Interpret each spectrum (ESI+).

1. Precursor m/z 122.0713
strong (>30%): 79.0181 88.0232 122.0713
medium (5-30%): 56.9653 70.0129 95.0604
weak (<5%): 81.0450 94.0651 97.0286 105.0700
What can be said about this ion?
Tentative composition C6H8N3+. Possibly formed in the source. Much of the strong signal is not assigned to this ion. Retention 147 s.

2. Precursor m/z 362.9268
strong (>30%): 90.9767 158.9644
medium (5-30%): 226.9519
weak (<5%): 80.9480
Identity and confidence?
Reads as salt cluster ion (C5H5O10Na6+). Retention 152 s.

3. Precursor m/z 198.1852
strong (>30%): 62.9821 74.0968 [C4H12N+] 115.9643 158.1540 [C9H20NO+] 198.1852 [C12H24NO+ (precursor)]
medium (5-30%): 86.0602 [C4H8NO+] 129.9793 133.9749 158.0712
weak (<5%): 51.9632 57.0705 [C4H9+] 69.0702 [C5H9+] 78.8849 100.0758 [C5H10NO+] 100.9553
Identity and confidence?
C12H24NO+; most likely C12H23NO as [M+H]+. No structure assigned. Retention 147 s.

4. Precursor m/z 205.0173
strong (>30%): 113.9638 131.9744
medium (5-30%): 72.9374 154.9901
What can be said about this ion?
Likely inorganic or metal-containing ion. Retention 145 s.

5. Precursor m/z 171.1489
strong (>30%): 72.0447 [C3H6NO+] 88.9526 89.0711 [C3H9N2O+] 100.1122 [C6H14N+] 148.9771 171.1494 [C9H19N2O+ (precursor)]
medium (5-30%): 55.0548 [C4H7+] 57.0704 [C4H9+] 69.0702 [C5H9+] 83.0858 [C6H11+] 106.9630 107.9506 125.9611 130.0862 130.9665 142.1467
weak (<5%): 62.9824 72.0812 84.0810 89.9399 93.0698 124.9742 128.1438 130.0609 130.1592 145.0764 147.9902 153.1273
Identity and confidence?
C9H19N2O+; most likely C9H18N2O as [M+H]+. No structure assigned. Retention 139 s.
Structure candidates for C9H18N2O [M+H]+, most likely first: 3-Cyclohexyl-1,1-dimethylurea, CN(C)C(=O)NC1CCCCC1: 0.32 | 1-Cyclohexyl-3-ethylurea, CCNC(=O)NC1CCCCC1: 0.04 | none of these: 0.64

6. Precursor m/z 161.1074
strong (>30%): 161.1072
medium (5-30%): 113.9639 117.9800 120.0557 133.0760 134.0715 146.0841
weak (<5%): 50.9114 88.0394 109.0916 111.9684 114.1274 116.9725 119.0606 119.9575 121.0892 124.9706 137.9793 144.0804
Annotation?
Losses from the precursor: NH3 to 144.0804, C2H4 to 133.0760, C3H6 to 119.0606. No formula scored well. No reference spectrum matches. Retention 142 s.

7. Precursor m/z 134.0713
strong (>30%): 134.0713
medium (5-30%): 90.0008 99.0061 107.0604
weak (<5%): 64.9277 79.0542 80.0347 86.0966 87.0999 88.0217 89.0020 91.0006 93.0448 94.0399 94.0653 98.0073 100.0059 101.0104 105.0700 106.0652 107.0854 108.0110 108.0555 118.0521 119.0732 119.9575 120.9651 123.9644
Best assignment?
C7H8N3+; most likely C7H7N3 as [M+H]+. No structure assigned. Retention 141 s.

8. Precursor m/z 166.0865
strong (>30%): 120.0810 [C8H10N+]
medium (5-30%): 84.9599 102.9703 107.0604 124.0871 148.0872
weak (<5%): 83.0607 103.0542 [C8H7+] 107.0491 120.9809 121.0843 125.0711
Which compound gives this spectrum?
[M+H]+ of C9H11NO2; a weak lead is Phenylalanine, NC(Cc1ccccc1)C(=O)O or something close to it. Retention 150 s.
Structure candidates for C9H11NO2 [M+H]+, most likely first: Phenylalanine, NC(Cc1ccccc1)C(=O)O: 0.45 | none of these: 0.55

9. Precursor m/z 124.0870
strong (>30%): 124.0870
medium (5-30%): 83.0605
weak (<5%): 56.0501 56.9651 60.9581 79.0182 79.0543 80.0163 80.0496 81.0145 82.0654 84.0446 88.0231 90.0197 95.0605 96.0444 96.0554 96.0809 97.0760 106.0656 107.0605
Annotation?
Composition C6H10N3+; not identified further. Retention 145 s.

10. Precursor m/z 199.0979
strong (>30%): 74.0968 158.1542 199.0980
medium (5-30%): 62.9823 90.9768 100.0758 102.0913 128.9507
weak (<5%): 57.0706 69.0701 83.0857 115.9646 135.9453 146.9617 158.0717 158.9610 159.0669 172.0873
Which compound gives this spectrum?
No formula scored well. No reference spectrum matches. Retention 151 s.

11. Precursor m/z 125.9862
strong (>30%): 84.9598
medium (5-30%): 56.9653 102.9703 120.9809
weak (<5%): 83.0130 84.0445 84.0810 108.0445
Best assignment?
Reads as calcium adduct ion (CaC3H4NO2+). Retention 138 s.

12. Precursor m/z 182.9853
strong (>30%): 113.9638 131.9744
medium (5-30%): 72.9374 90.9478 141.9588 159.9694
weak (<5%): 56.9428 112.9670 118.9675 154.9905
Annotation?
Likely inorganic or metal-containing ion. Retention 150 s.

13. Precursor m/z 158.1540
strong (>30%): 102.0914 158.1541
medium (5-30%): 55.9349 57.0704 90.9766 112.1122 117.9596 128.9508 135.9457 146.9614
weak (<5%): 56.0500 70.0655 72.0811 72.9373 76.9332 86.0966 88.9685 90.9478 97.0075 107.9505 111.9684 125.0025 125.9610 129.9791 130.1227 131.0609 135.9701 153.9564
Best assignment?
C9H20NO+; most likely C9H19NO as [M+H]+. No structure assigned. Retention 137 s.

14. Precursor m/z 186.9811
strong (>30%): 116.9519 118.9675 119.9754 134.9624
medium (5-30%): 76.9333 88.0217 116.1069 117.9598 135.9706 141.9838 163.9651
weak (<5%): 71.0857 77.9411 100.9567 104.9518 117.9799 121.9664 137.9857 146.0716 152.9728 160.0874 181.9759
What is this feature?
Likely inorganic or metal-containing ion. Retention 148 s.

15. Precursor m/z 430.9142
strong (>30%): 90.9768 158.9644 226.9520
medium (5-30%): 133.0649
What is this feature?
Reads as salt cluster ion (C6H6O12Na7+). Retention 151 s.

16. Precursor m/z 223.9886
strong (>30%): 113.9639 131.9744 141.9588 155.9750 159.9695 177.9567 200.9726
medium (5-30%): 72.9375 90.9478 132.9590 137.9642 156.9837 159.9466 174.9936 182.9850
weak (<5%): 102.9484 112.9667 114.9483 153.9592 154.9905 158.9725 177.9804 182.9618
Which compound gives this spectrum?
Likely inorganic or metal-containing ion. Retention 149 s.

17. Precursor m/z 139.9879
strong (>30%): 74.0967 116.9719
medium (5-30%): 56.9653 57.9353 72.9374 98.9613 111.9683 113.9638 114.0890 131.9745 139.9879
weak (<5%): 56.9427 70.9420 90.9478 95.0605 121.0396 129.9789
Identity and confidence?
Likely inorganic or metal-containing ion. Retention 143 s.

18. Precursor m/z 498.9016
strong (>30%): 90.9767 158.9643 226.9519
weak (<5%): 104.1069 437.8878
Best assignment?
Reads as salt cluster ion (C7H3O10F6Na6+). Retention 151 s.

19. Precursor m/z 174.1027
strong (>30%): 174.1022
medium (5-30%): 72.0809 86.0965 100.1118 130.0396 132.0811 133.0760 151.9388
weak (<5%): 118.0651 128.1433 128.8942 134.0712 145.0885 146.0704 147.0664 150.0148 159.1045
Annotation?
Tentative composition C10H12N3+. Retention 147 s.

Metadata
Sample: a blank or control run
